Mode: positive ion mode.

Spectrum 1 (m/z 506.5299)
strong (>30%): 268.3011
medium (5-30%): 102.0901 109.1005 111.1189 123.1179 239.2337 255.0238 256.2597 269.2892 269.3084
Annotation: [M+H]+ of C34H67NO; a weak lead is N-[(Z)-octadec-9-enyl]hexadecanamide, CCCCCCCCC=CCCCCCCCCNC(=O)CCCCCCCCCCCCCCC or something close to it. Confidence 0.58. Observed at 1047 s.
Chance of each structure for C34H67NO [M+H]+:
- N-[(Z)-octadec-9-enyl]hexadecanamide, CCCCCCCCC=CCCCCCCCCNC(=O)CCCCCCCCCCCCCCC (0.58)
- not listed (0.42)
Fragment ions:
- 109.1005 C8H13+
- 111.1189 C8H15+
- 123.1179 C9H15+
- 268.3011 C18H38N+

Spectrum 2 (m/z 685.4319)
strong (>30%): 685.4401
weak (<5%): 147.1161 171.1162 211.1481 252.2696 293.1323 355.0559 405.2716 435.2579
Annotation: Tentative composition C42H63NaO4P+. This ion alone may not settle the call. Confidence 0.83. Observed at 1048 s.

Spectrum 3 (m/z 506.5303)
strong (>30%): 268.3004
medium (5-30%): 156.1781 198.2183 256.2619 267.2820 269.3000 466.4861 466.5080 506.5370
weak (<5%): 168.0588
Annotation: Tentative formulas, best first: C34H68NO+ (29% of fragment height). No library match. Observed at 1049 s.

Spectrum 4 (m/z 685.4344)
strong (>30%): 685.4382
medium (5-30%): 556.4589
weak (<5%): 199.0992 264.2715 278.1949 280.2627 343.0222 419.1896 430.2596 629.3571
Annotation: Composition C42H63NaO4P+; not identified further. This ion alone may not settle the call. Observed at 1049 s.

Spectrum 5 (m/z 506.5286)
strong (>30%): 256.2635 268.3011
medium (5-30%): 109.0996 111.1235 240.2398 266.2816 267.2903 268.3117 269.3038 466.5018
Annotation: Tentative composition C34H68NO+. Confidence 0.63. Observed at 1050 s.
Chance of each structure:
- N-[(Z)-octadec-9-enyl]hexadecanamide, CCCCCCCCC=CCCCCCCCCNC(=O)CCCCCCCCCCCCCCC as [M+H]+ (0.38)
- N-[(2S,3R)-3-hydroxyoctadecan-2-yl]hexadecanamide, CCCCCCCCCCCCCCCC(=O)NC(C)C(O)CCCCCCCCCCCCCCC as [M+H-H2O]+ (0.06)
- not listed (0.56)
Fragment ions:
- 256.2635 C16H34NO+
- 268.3011 C18H38N+
- 466.5018 C31H64NO+ (loss of C3H4)

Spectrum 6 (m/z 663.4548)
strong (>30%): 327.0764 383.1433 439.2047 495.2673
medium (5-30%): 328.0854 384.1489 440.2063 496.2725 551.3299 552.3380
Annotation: Likely Tris(2,4-di-tert-butylphenyl)phosphate, CC(C)(C)c1ccc(OP(=O)(Oc2ccc(C(C)(C)C)cc2C(C)(C)C)Oc2ccc(C(C)(C)C)cc2C(C)(C)C)c(C(C)(C)C)c1 (C42H63O4P, [M+H]+). Likely class: Organic phosphoric acids and derivatives. Confidence 0.82. Observed at 1051 s.
Chance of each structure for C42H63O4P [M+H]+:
- Tris(2,4-di-tert-butylphenyl)phosphate, CC(C)(C)c1ccc(OP(=O)(Oc2ccc(C(C)(C)C)cc2C(C)(C)C)Oc2ccc(C(C)(C)C)cc2C(C)(C)C)c(C(C)(C)C)c1 (0.82)
- not listed (0.18)
Fragment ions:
- 383.1433 C22H24O4P+
- 439.2047 C26H32O4P+
- 495.2673 C30H40O4P+
- 551.3299 C34H48O4P+

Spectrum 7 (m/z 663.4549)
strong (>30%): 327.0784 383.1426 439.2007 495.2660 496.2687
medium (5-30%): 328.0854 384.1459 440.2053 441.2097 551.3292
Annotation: Likely Tris(2,4-di-tert-butylphenyl)phosphate, CC(C)(C)c1ccc(OP(=O)(Oc2ccc(C(C)(C)C)cc2C(C)(C)C)Oc2ccc(C(C)(C)C)cc2C(C)(C)C)c(C(C)(C)C)c1 (C42H63O4P, [M+H]+). Confidence 0.82. Observed at 1052 s.
Chance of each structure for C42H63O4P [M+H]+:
- Tris(2,4-di-tert-butylphenyl)phosphate, CC(C)(C)c1ccc(OP(=O)(Oc2ccc(C(C)(C)C)cc2C(C)(C)C)Oc2ccc(C(C)(C)C)cc2C(C)(C)C)c(C(C)(C)C)c1 (0.82)
- not listed (0.18)
Fragment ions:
- 327.0784 C18H16O4P+
- 383.1426 C22H24O4P+
- 495.2660 C30H40O4P+
- 551.3292 C34H48O4P+

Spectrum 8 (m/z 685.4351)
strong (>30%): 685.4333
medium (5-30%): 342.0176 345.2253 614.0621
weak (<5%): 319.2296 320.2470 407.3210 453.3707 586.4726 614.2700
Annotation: Composition C42H63NaO4P+; not identified further. This ion alone may not settle the call. Observed at 1053 s.

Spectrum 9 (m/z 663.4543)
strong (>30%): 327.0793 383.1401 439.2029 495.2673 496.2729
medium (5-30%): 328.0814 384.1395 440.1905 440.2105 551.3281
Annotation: Likely Tris(2,4-di-tert-butylphenyl)phosphate, CC(C)(C)c1ccc(OP(=O)(Oc2ccc(C(C)(C)C)cc2C(C)(C)C)Oc2ccc(C(C)(C)C)cc2C(C)(C)C)c(C(C)(C)C)c1 (C42H63O4P, [M+H]+). Likely class: Organic phosphoric acids and derivatives. Confidence 0.82. Observed at 1054 s.
Chance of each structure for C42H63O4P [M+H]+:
- Tris(2,4-di-tert-butylphenyl)phosphate, CC(C)(C)c1ccc(OP(=O)(Oc2ccc(C(C)(C)C)cc2C(C)(C)C)Oc2ccc(C(C)(C)C)cc2C(C)(C)C)c(C(C)(C)C)c1 (0.82)
- not listed (0.18)
Fragment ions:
- 327.0793 C18H16O4P+
- 383.1401 C22H24O4P+
- 439.2029 C26H32O4P+
- 495.2673 C30H40O4P+
- 551.3281 C34H48O4P+

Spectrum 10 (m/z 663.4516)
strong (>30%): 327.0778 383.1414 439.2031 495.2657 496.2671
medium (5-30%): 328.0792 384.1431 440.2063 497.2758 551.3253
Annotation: No confident formula. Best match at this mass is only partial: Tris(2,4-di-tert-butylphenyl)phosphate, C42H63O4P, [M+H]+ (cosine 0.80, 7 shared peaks). Observed at 1058 s.

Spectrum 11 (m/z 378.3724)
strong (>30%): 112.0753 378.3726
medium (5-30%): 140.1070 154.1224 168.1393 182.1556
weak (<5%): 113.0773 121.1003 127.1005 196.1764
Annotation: Tentatively the lipid FA 20:1 amide of piperidine (C25H47NO, [M+H]+). Confidence 0.82. Observed at 1058 s.
Fragment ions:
- 112.0753 C6H10NO+
- 140.1070 C8H14NO+
- 154.1224 C9H16NO+
- 168.1393 C10H18NO+
- 182.1556 C11H20NO+
- 378.3726 C25H48NO+ (precursor)

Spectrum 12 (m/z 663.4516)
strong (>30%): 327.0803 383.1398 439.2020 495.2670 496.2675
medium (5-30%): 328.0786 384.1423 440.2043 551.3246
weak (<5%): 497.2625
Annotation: Likely Tris(2,4-di-tert-butylphenyl)phosphate, CC(C)(C)c1ccc(OP(=O)(Oc2ccc(C(C)(C)C)cc2C(C)(C)C)Oc2ccc(C(C)(C)C)cc2C(C)(C)C)c(C(C)(C)C)c1 (C42H63O4P, [M+H]+). Likely class: Organic phosphoric acids and derivatives. A better scan would help confirm this. Confidence 0.78. Observed at 1059 s.
Chance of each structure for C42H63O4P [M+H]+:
- Tris(2,4-di-tert-butylphenyl)phosphate, CC(C)(C)c1ccc(OP(=O)(Oc2ccc(C(C)(C)C)cc2C(C)(C)C)Oc2ccc(C(C)(C)C)cc2C(C)(C)C)c(C(C)(C)C)c1 (0.78)
- not listed (0.22)
Fragment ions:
- 383.1398 C22H24O4P+
- 495.2670 C30H40O4P+

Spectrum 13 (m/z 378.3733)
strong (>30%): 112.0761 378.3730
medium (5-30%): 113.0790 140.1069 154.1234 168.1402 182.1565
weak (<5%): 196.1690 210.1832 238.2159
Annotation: Tentatively the lipid FA 20:1 amide of piperidine (C25H47NO, [M+H]+). Confidence 0.64. Observed at 1062 s.
Fragment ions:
- 112.0761 C6H10NO+
- 140.1069 C8H14NO+
- 154.1234 C9H16NO+
- 168.1402 C10H18NO+
- 182.1565 C11H20NO+
- 238.2159 C15H28NO+
- 378.3730 C25H48NO+ (precursor)

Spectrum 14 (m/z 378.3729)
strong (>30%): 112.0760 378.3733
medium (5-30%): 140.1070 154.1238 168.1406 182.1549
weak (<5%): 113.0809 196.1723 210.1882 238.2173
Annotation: Tentatively the lipid FA 20:1 amide of piperidine (C25H47NO, [M+H]+). Confidence 0.82. Observed at 1063 s.
Fragment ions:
- 112.0760 C6H10NO+
- 140.1070 C8H14NO+
- 154.1238 C9H16NO+
- 168.1406 C10H18NO+
- 182.1549 C11H20NO+
- 378.3733 C25H48NO+ (precursor)

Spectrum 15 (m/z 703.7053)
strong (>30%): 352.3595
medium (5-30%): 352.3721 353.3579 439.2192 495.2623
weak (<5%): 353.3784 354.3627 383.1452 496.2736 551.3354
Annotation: Tentative formulas, best first: C46H91N2O2+ (58% of fragment height). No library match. Observed at 1064 s.

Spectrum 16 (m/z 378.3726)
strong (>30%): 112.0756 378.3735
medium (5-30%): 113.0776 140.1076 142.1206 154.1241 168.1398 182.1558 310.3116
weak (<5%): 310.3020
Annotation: Tentatively the lipid FA 20:1 amide of piperidine (C25H47NO, [M+H]+). Confidence 0.81. Observed at 1066 s.
Fragment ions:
- 112.0756 C6H10NO+
- 140.1076 C8H14NO+
- 154.1241 C9H16NO+
- 168.1398 C10H18NO+
- 182.1558 C11H20NO+
- 310.3116 C20H40NO+ (loss of C5H8)
- 378.3735 C25H48NO+ (precursor)

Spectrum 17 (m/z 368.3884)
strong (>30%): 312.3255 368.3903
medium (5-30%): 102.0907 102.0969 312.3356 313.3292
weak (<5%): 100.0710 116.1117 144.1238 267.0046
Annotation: Tentative composition C24H50NO+. Confidence 0.75. Observed at 1068 s.
Fragment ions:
- 102.0907 C5H12NO+
- 312.3255 C20H42NO+ (loss of C4H8)
- 368.3903 C24H50NO+ (precursor)

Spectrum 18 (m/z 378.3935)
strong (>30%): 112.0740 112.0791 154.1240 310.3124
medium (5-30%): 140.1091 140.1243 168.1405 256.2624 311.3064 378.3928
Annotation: By mass alone: 168.1405 C10H18NO+, 140.1091 C8H14NO+. No confident formula. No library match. Observed at 1068 s.

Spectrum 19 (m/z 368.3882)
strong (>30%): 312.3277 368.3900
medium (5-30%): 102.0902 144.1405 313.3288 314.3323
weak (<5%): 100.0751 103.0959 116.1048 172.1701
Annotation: Tentative composition C24H50NO+. A better scan would help confirm this. Confidence 0.80. Observed at 1070 s.
Fragment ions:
- 144.1405 C8H18NO+
- 312.3277 C20H42NO+ (loss of C4H8)
- 368.3900 C24H50NO+ (precursor)

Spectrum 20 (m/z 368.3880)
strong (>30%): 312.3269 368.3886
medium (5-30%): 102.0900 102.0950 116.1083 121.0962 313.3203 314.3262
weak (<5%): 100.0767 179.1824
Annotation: Tentative composition C24H50NO+. Confidence 0.60. Observed at 1073 s.
Fragment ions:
- 100.0767 C5H10NO+
- 116.1083 C6H14NO+
- 312.3269 C20H42NO+ (loss of C4H8)
- 368.3886 C24H50NO+ (precursor)

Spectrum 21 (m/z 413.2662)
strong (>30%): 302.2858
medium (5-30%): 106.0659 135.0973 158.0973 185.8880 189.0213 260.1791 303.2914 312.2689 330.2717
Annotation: By mass alone: 106.0659 C7H8N+. No confident formula. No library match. Observed at 1075 s.

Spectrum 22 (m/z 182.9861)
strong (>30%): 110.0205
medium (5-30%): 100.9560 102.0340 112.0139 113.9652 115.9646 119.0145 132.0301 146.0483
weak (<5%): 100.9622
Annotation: Reads as inorganic or metal-containing ion. A better scan would help confirm this. Confidence 0.78. Observed at 1101 s.

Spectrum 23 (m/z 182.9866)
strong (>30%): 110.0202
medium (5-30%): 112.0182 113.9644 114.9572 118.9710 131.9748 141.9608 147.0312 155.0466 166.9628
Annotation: Reads as inorganic or metal-containing ion. A better scan would help confirm this. Confidence 0.77. Observed at 1102 s.

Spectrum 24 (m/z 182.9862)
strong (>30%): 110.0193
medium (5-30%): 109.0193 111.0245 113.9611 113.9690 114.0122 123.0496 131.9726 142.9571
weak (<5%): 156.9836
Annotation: Reads as inorganic or metal-containing ion. A better scan would help confirm this. Confidence 0.78. Observed at 1106 s.

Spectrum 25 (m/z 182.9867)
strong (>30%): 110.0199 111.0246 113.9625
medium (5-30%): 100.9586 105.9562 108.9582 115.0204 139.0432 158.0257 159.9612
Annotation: Reads as inorganic or metal-containing ion. A better scan would help confirm this. Confidence 0.78. Observed at 1111 s.

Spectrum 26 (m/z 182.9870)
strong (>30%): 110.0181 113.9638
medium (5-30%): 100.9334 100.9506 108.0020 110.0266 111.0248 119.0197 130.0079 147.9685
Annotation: Reads as inorganic or metal-containing ion. Confidence 0.80. Observed at 1113 s.

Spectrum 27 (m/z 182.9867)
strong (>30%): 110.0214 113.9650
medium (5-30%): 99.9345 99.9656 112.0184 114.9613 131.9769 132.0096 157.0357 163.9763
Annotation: Reads as inorganic or metal-containing ion. A better scan would help confirm this. Confidence 0.78. Observed at 1114 s.

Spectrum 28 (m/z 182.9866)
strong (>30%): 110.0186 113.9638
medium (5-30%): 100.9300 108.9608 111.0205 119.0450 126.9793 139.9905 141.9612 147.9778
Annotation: Reads as inorganic or metal-containing ion. A better scan would help confirm this. Confidence 0.78. Observed at 1115 s.

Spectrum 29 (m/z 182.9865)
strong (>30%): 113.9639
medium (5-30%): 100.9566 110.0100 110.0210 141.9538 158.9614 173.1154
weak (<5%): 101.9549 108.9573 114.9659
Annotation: Reads as inorganic or metal-containing ion. Confidence 0.80. Observed at 1117 s.

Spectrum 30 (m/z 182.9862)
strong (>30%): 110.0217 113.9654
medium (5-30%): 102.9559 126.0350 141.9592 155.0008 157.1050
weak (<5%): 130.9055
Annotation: Reads as inorganic or metal-containing ion. Confidence 0.80. Observed at 1119 s.

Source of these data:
Source: Piper nigrum
MS platform: Xevo G2 Q-Tof
Material: plant fruit
Extract: methanol
Method: positive ion mode, C18, Xevo G2 Q-TOF
Project: LC-MS/MS data from 337 Medicinal Plants listed in Korean Pharmacopeia
Tags: medicinal plants
